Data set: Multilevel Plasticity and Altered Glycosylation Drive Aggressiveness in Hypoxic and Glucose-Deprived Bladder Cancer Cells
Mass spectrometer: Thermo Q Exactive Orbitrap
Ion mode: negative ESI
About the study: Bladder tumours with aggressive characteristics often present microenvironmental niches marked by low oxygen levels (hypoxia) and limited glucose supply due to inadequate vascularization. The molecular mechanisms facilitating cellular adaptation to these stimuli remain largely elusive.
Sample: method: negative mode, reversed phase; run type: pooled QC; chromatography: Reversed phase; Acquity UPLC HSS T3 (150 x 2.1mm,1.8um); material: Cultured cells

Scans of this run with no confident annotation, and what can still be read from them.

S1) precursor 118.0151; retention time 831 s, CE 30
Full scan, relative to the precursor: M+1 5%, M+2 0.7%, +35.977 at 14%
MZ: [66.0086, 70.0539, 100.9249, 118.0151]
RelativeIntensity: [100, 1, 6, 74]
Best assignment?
Ion formula probably C4N5-.

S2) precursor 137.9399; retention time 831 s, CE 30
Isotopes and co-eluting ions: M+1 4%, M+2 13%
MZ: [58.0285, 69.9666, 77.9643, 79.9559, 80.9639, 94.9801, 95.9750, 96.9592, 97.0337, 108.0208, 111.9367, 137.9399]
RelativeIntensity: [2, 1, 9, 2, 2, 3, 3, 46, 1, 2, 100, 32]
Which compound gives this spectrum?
Likely inorganic or metal-containing ion. (p = 0.80)

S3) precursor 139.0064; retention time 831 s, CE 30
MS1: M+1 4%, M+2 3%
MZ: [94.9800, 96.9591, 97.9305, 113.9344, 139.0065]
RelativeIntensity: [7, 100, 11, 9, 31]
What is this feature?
C3H7O4S-; most likely C3H8O4S as [M-H]-. No structure assigned. (p = 0.85).
Ranked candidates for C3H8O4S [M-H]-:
0.24 propan-2-yl hydrogen sulfate, CC(C)OS(=O)(=O)O
0.21 propyl hydrogen sulfate, CCCOS(=O)(=O)O
0.05 2-hydroxypropane-1-sulfonic acid, CC(O)CS(=O)(=O)O
0.50 something else
Annotated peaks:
139.0065 C3H7O4S- (precursor)
96.9591 HO4S- (C3H6 lost)
94.9800 CH3O3S- (C2H4O lost)

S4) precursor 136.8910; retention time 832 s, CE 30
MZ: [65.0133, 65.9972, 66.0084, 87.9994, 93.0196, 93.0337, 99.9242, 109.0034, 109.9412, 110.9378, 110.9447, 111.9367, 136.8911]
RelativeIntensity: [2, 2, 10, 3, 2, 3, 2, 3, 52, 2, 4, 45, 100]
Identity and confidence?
Likely inorganic or metal-containing ion. (p = 0.80) The spectrum may be mixed.

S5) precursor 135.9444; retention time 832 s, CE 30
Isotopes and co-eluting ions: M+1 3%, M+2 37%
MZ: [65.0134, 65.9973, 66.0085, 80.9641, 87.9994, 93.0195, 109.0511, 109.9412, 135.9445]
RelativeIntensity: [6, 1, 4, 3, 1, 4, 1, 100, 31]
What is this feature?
Likely inorganic or metal-containing ion. (p = 0.80)

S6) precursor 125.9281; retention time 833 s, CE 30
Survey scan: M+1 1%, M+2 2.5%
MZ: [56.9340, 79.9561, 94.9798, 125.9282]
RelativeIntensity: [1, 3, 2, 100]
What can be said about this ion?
Likely inorganic or metal-containing ion. This scan alone may not settle the call. (p = 0.78)

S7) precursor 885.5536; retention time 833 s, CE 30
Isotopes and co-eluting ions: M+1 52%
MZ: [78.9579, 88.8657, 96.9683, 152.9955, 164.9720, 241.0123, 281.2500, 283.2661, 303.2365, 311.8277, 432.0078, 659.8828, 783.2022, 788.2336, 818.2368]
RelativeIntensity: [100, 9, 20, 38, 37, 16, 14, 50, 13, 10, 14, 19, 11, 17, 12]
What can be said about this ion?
Composition C47H82O13P-; not identified further. This scan alone may not settle the call.

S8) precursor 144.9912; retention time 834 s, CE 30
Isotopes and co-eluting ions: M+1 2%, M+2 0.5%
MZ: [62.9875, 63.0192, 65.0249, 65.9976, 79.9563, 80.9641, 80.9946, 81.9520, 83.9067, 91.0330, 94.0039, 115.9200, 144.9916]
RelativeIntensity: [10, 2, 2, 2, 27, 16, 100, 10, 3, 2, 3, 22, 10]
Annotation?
Likely inorganic or metal-containing ion. (p = 0.80)

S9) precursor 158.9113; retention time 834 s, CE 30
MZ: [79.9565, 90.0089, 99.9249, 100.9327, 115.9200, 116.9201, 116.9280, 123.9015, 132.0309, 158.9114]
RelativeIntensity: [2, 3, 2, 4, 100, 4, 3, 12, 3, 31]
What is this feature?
Likely inorganic or metal-containing ion. (p = 0.80) The spectrum may be mixed.

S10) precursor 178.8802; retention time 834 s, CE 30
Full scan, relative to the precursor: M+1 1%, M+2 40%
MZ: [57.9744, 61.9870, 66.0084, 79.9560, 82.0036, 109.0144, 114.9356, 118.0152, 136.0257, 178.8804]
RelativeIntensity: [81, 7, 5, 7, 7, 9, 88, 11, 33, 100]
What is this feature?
Likely inorganic or metal-containing ion. (p = 0.80)

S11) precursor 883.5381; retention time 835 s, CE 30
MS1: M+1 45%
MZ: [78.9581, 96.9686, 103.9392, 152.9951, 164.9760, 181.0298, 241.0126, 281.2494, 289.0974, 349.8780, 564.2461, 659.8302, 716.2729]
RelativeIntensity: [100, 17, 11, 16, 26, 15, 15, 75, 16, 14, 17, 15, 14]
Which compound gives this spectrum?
C47H80O13P-; most likely C47H81O13P as [M-H]-. No structure assigned. Class: Glycerophospholipids. This scan alone may not settle the call. (p = 0.93).
Annotated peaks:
564.2461 C29H41O9P-•
289.0974 C16H18O3P-
152.9951 C3H6O5P-
96.9686 H2O4P-
78.9581 O3P-

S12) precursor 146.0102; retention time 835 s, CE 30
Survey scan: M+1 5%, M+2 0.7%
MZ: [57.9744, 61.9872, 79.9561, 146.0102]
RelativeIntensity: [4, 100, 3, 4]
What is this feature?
Likely inorganic or metal-containing ion. This scan alone may not settle the call. (p = 0.78)

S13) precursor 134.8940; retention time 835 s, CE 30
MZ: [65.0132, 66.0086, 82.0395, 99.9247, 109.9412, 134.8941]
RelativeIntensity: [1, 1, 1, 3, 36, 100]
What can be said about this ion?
Likely inorganic or metal-containing ion. (p = 0.80)

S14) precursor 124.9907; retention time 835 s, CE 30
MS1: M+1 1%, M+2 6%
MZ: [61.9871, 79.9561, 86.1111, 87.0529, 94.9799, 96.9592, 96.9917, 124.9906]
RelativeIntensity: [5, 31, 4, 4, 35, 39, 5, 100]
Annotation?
Likely inorganic or metal-containing ion. (p = 0.80)

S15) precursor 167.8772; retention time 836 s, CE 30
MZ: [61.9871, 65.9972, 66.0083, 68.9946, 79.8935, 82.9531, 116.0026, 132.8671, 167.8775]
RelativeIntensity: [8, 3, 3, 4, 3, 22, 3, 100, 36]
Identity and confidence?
Likely inorganic or metal-containing ion. (p = 0.80) The spectrum may be mixed.
